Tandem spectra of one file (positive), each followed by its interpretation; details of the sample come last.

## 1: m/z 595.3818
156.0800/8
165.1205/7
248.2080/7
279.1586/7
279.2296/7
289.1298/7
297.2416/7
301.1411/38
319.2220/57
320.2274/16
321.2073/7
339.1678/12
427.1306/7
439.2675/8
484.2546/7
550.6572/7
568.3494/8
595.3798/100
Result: Fragments with one fitting formula: 156.0800 C11H10N+. No formula scored well. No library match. RT 10.0 min.

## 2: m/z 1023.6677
191.1410/2
236.0906/2
297.2584/2
316.1530/2
323.2719/5 "C24H35+"
324.2806/3
330.1731/3
332.1817/3
341.2824/24 "C24H37O+"
342.2881/5
494.3252/100 "C31H44NO4+"
495.3279/34
495.4050/2
496.3333/6
497.3297/2
512.3360/67 "C31H46NO5+"
513.3397/28
514.3398/3
Result: Ion formula probably C62H91N2O10+. Likely class: Steroids and steroid derivatives. RT 10.1 min.

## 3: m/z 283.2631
93.0695/33 "C7H9+ (loss of C11H26O2)"
95.0862/49 "C7H11+ (loss of C11H24O2)"
97.0635/38 "C6H9O+ (loss of C12H26O)"
97.1004/23 "C7H13+ (loss of C11H22O2)"
107.0854/98 "C8H11+ (loss of C10H24O2)"
109.0998/46 "C8H13+ (loss of C10H22O2)"
111.0797/32 "C7H11O+ (loss of C11H24O)"
121.0995/100
125.0950/23 "C8H13O+ (loss of C10H22O)"
135.1160/95 "C10H15+ (loss of C8H20O2)"
139.1118/44 "C9H15O+ (loss of C9H20O)"
149.1325/81 "C11H17+ (loss of C7H18O2)"
153.1264/21 "C10H17O+ (loss of C8H18O)"
163.1484/54
167.1433/24 "C11H19O+ (loss of C7H16O)"
177.1621/41
191.1780/34
247.2394/24 "C18H31+ (loss of 2 H2O)"
Result: The ion is C18H35O2+. Possibly formed in the source. RT 10.2 min.

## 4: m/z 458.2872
109.1051/8
111.0760/7
149.0929/7 "C8H14NaO+"
149.1276/8
150.8651/8
157.1028/7
165.0904/100 "C10H13O2+"
179.1082/7
205.0185/7
238.1344/7
321.2712/9
339.2167/22 "C19H31O5+ (loss of C6H10NNa)"
355.1888/11
357.2358/14
440.2761/12 "C25H39NNaO4+ (loss of H2O)"
441.2918/8
450.9223/10
458.2864/85 "C25H41NNaO5+ (precursor)"
Result: Ion C25H41NNaO5+, likely [M+Na]+ of C25H41NO5; structure open. Likely class: Benzene and substituted derivatives. This ion alone may not settle the call. RT 10.3 min.

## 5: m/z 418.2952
134.0225/14 "C7H4NO2+"
136.0386/100 "C7H6NO2+"
137.0585/69 "C8H9O2+"
152.0339/27 "C7H6NO3+"
154.0502/23 "C7H8NO3+"
155.0526/14
190.0497/13 "C10H8NO3+"
205.0719/11 "C11H11NO3+•"
207.0984/21
217.1214/14 "C14H17O2+"
218.0795/14 "C12H12NO3+"
274.1428/14 "C16H20NO3+ (loss of C9H20O)"
278.1410/12
321.2076/14 "C22H27NO+•"
339.2174/29 "C22H29NO2+•"
357.2312/21
400.2839/18 "C25H38NO3+ (loss of H2O)"
418.2916/27 "C25H40NO4+ (precursor)"
Result: Probably FA 18:1 amide of 5-aminosalicylic acid, C25H39NO4, as [M+H]+. RT 10.3 min.

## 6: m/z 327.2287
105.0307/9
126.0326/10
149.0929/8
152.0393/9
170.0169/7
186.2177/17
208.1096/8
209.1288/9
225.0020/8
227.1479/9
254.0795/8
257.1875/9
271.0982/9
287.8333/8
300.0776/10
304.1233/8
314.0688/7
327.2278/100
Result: Ion formula probably C20H32NaO2+. This scan alone may not settle the call. RT 10.5 min.

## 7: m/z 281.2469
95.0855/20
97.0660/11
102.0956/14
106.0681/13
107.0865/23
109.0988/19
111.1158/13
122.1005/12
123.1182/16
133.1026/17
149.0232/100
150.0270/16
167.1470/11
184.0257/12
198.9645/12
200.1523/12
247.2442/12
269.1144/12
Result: Ion formula probably C18H33O2+. Some main peaks are unassigned, so the spectrum may be mixed. RT 10.6 min.

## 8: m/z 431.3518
123.0754/10
135.0789/7 "C9H11O+"
136.0425/8
137.1284/9
141.1263/7 "C9H17O+"
147.0730/7
151.0754/100 "C9H11O2+"
152.0797/13
177.0908/16 "C11H13O2+"
178.0946/8
205.1237/11
217.1233/6
221.1219/6
222.1228/9
231.1393/9
319.1917/15
337.2033/23
431.3480/12 "C28H47O3+ (precursor)"
Result: Ion formula probably C28H47O3+. RT 10.8 min.

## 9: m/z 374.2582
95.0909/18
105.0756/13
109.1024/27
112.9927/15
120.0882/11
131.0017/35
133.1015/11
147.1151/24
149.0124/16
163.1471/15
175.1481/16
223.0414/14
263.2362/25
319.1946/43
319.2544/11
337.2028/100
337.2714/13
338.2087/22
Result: Fragments with one fitting formula: 163.1471 C12H19+, 133.1015 C10H13+. No formula scored well. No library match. RT 10.9 min.

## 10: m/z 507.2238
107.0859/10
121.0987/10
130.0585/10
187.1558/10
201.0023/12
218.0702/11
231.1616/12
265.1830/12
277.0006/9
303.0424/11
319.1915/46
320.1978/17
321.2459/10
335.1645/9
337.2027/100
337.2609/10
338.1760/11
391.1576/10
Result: Fragments with one fitting formula: 107.0859 C8H11+. No formula scored well. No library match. RT 11.0 min.

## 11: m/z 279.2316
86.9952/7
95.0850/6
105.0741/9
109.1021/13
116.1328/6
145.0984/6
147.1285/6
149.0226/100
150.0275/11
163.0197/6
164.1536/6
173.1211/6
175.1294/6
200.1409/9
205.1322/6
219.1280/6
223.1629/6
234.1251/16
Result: Ion formula probably C18H31O2+. Some main peaks are unassigned, so the spectrum may be mixed. RT 11.1 min.

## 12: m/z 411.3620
107.0852/53 "C8H11+"
109.1009/45 "C8H13+"
121.1009/51 "C9H13+"
133.0988/100
135.1164/52 "C10H15+"
147.1171/59 "C11H15+"
149.1327/67 "C11H17+"
161.1326/73 "C12H17+"
175.1476/63 "C13H19+"
187.1494/61
189.1618/66 "C14H21+"
191.1791/38 "C14H23+"
201.1624/54 "C15H21+"
203.1786/70 "C15H23+"
217.1952/52 "C16H25+ (loss of C13H22O)"
229.1915/38
243.2117/50
257.2238/41 "C19H29+ (loss of C10H18O)"
Result: Ion C29H47O+, likely [M+H]+ of C29H46O; structure open. RT 11.8 min.
Ranked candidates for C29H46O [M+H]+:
- 0.29 CC1(C)CCC2CCC3(C)C(=CCC4C5(C)CCC(=O)C(C)(C)C5CCC43C)C2C1
- 0.03 CC1CCC2(C)CCC3(C)C(=CCC4C5(C)CCC(=O)C(C)C5CCC43C)C2C1C
- 0.68 other

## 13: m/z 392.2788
108.0443/23 "C6H6NO+"
110.0594/7 "C6H8NO+"
136.0379/100 "C7H6NO2+"
137.0435/15
138.0447/7
154.0478/8
158.9902/6
171.0068/5
206.0912/5
220.0923/10
221.0918/5
234.1099/6 "C13H16NO3+ (loss of C10H22O)"
239.2386/8
243.2628/5
348.2882/7 "C22H38NO2+ (loss of CO2)"
374.2702/13
375.2690/10
392.2797/50 "C23H38NO4+ (precursor)"
Result: Ion C23H38NO4+, likely [M+H]+ of C23H37NO4; structure open. RT 12.1 min.

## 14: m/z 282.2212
125.1010/5
133.0727/5
133.8466/6
134.0959/100 "C9H12N+ (loss of C11H16)"
135.1004/5
149.0213/6
150.1334/8
153.1269/6
165.0641/5
169.0883/8
171.1123/5
181.1142/5
183.1180/5
210.1270/9 "C15H16N+ (loss of C5H12)"
211.1363/11
218.8751/5
229.1744/5
282.2194/89 "C20H28N+ (precursor)"
Result: [M+H]+ of C20H27N; a weak lead is DBDPA, CC(C)(C)c1ccc(Nc2ccc(C(C)(C)C)cc2)cc1 or something close to it. Likely class: Benzene and substituted derivatives. RT 12.2 min.
Ranked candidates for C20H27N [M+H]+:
- 0.47 DBDPA, CC(C)(C)c1ccc(Nc2ccc(C(C)(C)C)cc2)cc1
- 0.04 N-phenyl-4-(2,4,4-trimethylpentan-2-yl)aniline, CC(C)(C)CC(C)(C)c1ccc(Nc2ccccc2)cc1
- 0.49 other

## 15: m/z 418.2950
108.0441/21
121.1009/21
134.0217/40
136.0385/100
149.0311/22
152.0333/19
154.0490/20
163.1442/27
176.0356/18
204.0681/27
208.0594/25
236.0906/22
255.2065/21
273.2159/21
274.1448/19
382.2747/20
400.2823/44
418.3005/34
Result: The ion is C25H40NO4+. Some main peaks are unassigned, so the spectrum may be mixed. RT 12.3 min.

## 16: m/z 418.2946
108.0443/25 "C6H6NO+"
136.0385/100 "C7H6NO2+"
140.0668/37
149.1334/25
152.0332/66 "C7H6NO3+"
154.0492/72 "C7H8NO3+"
204.0624/34
218.0785/52
220.0971/26 "C12H14NO3+ (loss of C13H26O)"
232.0977/24
236.0938/25
248.1239/29
250.1143/27
255.2109/38 "C19H27+ (loss of C6H13NO4)"
288.1562/27 "C17H22NO3+ (loss of C8H18O)"
302.1731/40 "C18H24NO3+ (loss of C7H16O)"
400.2828/57 "C25H38NO3+ (loss of H2O)"
418.2943/52 "C25H40NO4+ (precursor)"
Result: Ion formula probably C25H40NO4+. RT 12.4 min.

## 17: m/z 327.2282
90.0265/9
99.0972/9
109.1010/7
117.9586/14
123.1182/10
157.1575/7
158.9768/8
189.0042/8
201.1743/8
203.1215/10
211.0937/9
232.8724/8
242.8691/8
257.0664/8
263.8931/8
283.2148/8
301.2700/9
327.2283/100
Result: Ion formula probably C20H32NaO2+. This scan alone may not settle the call. RT 12.6 min.

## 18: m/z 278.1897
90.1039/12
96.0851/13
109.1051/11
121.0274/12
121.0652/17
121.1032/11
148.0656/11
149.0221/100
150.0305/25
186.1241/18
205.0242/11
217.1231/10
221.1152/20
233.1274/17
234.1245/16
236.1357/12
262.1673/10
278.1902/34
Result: Ion formula probably C20H24N+. This scan alone may not settle the call. Some main peaks are unassigned, so the spectrum may be mixed. RT 13.0 min.

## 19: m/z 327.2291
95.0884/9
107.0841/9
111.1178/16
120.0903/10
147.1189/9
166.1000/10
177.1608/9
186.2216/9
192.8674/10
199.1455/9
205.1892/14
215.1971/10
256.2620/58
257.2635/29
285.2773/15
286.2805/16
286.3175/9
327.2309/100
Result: No formula scored well. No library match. RT 13.2 min.

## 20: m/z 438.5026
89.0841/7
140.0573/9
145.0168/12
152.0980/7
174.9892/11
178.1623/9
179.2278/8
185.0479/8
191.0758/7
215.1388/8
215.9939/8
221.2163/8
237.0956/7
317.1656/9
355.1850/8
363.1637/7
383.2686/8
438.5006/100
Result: Ion formula probably C30H64N+. This scan alone may not settle the call. RT 13.3 min.

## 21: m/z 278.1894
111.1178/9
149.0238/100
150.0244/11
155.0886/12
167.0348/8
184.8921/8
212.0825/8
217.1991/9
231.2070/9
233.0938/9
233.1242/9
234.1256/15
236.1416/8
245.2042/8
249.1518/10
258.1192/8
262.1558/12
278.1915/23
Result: Ion formula probably C20H24N+. Some main peaks are unassigned, so the spectrum may be mixed. RT 13.3 min.

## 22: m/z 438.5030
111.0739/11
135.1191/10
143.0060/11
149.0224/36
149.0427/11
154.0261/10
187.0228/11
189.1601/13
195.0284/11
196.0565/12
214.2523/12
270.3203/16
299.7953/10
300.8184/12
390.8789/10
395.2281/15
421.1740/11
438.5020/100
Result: Ion formula probably C30H64N+. Some main peaks are unassigned, so the spectrum may be mixed. RT 13.4 min.

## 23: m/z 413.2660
90.9759/8
97.0637/7 "C6H9O+"
171.0038/21
173.1387/8
189.0143/26 "C8H6NaO4+"
197.0514/7
201.1293/7
211.0563/7
217.1290/8
219.1694/8
231.1649/7
262.0688/7
301.1408/73 "C16H22NaO4+ (loss of C8H16)"
302.1420/15
347.1469/7
407.2298/7
410.4673/9
413.2651/100 "C24H38NaO4+ (precursor)"
Result: [M+Na]+ of C24H38O4; a weak lead is Diisooctyl phthalate, CC(C)CCCCCOC(=O)c1ccccc1C(=O)OCCCCCC(C)C or something close to it. Likely class: Benzene and substituted derivatives. RT 13.4 min.
Ranked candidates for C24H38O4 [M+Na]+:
- 0.30 Dioctyl Phthalate, CCCCCCCCOC(=O)c1ccccc1C(=O)OCCCCCCCC
- 0.23 Diisooctyl phthalate, CC(C)CCCCCOC(=O)c1ccccc1C(=O)OCCCCCC(C)C
- 0.47 other

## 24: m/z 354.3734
102.0914/6 "C5H12NO+"
105.0715/3
117.0300/3
130.1208/5
144.1376/3 "C8H18NO+"
145.1055/3
158.1522/5 "C9H20NO+ (loss of C14H28)"
186.1730/3
243.1265/3
282.7268/3
284.2930/32 "C18H38NO+ (loss of C5H10)"
284.3496/4
285.2999/9
316.2249/5
324.1065/3
327.8856/3
335.1129/3
354.3716/100 "C23H48NO+ (precursor)"
Result: [M+H]+ of C23H47NO; a weak lead is N-undecyldodecanamide, CCCCCCCCCCCNC(=O)CCCCCCCCCCC or something close to it. Likely class: Fatty Acyls. RT 13.8 min.

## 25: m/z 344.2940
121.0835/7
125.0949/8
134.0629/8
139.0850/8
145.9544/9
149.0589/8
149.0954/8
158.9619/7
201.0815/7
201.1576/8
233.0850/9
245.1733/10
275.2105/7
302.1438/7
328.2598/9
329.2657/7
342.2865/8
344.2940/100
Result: Ion formula probably C23H38NO+. This scan alone may not settle the call. RT 13.8 min.

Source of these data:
Listed for the study as a whole: Homo sapiens, Rattus norvegicus
Acquired on: maXis
Preparation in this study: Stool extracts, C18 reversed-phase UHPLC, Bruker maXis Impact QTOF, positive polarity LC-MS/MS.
Material: stool
Method: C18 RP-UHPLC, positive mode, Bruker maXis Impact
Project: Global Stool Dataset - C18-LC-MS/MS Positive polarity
Keywords: Stool
